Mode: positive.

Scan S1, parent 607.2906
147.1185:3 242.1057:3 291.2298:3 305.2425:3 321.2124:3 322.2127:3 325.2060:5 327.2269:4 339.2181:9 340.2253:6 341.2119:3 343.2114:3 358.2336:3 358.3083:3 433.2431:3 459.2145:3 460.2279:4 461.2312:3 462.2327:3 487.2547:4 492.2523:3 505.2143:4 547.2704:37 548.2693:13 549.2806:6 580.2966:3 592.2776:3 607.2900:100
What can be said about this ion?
Tentative composition C36H39N4O5+. Elutes at 11.7 min.
Fragment ions: 607.2900 C36H39N4O5+ precursor; 548.2693 C35H36N2O4+•; 547.2704 C34H35N4O3+ loss of C2H4O2; 492.2523 C33H34NO3+; 460.2279 C32H30NO2+; 459.2145 C29H31O5+; 343.2114 C19H27N4O2+; 341.2119 C22H29O3+; 322.2127 C17H28N3O3+

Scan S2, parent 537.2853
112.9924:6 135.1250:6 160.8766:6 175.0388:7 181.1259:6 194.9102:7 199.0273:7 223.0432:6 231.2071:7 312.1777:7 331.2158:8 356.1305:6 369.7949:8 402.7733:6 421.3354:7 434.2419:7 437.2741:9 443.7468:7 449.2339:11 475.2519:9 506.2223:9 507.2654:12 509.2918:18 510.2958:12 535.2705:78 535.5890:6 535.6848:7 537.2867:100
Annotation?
Tentative composition C33H37N4O3+. This scan alone may not settle the call. Elutes at 11.9 min.

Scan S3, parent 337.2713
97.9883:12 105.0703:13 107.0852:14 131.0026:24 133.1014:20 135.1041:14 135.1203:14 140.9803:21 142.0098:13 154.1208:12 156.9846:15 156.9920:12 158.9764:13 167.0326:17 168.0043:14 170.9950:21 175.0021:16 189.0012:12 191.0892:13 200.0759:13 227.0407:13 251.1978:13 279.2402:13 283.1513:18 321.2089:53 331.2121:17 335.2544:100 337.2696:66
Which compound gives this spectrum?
By mass alone: 133.1014 C10H13+, 107.0852 C8H11+, 105.0703 C8H9+. Elutes at 11.5 min.

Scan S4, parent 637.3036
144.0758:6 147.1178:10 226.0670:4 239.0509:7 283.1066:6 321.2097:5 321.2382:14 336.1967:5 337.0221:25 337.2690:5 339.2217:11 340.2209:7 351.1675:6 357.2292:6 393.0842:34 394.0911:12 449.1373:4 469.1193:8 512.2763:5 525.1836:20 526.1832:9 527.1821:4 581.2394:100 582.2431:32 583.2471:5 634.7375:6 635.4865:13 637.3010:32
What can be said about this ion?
Neutral losses: C4H8 to 581.2394. By mass alone: 147.1178 C11H15+, 144.0758 C5H10N3O2+. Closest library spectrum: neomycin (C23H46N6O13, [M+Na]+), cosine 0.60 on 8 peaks; too weak to name it. Elutes at 11.7 min.

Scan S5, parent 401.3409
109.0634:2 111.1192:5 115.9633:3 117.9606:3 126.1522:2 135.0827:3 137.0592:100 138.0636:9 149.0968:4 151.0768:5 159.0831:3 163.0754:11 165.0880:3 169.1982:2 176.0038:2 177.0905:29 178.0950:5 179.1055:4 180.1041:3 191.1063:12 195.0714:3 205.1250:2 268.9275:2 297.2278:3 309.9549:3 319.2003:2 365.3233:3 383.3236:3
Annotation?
Tentative formulas, best first: C27H45O2+, score 0.86. Under C27H45O2+: main product ions: 191.1063 C12H15O2+, 177.0905 C11H13O2+, 163.0754 C10H11O2+, 137.0592 C8H9O2+. Elutes at 11.3 min.

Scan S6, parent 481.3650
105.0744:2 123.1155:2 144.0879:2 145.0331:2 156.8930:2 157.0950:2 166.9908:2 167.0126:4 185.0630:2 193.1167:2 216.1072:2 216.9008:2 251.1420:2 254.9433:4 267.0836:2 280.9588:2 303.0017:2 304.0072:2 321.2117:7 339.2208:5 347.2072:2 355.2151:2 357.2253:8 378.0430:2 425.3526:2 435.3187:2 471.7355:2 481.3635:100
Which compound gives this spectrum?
The ion is C30H50NaO3+. Another ion of the same compound would help confirm this. Elutes at 11.7 min.

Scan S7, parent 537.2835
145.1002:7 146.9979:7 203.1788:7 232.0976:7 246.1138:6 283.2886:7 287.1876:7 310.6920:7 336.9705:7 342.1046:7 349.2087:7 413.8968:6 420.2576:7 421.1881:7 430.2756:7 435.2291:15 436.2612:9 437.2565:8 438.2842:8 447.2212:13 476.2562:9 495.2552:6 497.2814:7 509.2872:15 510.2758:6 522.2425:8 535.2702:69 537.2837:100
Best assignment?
Tentative composition C33H37N4O3+. This scan alone may not settle the call. Elutes at 11.9 min.

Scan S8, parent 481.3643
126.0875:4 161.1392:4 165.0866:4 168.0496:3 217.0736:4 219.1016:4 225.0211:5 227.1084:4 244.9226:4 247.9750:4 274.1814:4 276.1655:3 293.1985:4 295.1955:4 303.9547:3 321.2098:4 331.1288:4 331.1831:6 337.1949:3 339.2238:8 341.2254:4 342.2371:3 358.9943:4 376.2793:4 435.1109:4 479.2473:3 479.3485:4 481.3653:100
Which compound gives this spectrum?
Tentative composition C30H50NaO3+. Another ion of the same compound would help confirm this. Elutes at 11.7 min.

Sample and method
Species: Homo sapiens
MS platform: maXis
Study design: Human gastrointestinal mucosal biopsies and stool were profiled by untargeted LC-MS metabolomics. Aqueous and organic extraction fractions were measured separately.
Method: aqueous extract, maXis
Material: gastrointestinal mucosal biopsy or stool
Title: Human dataset
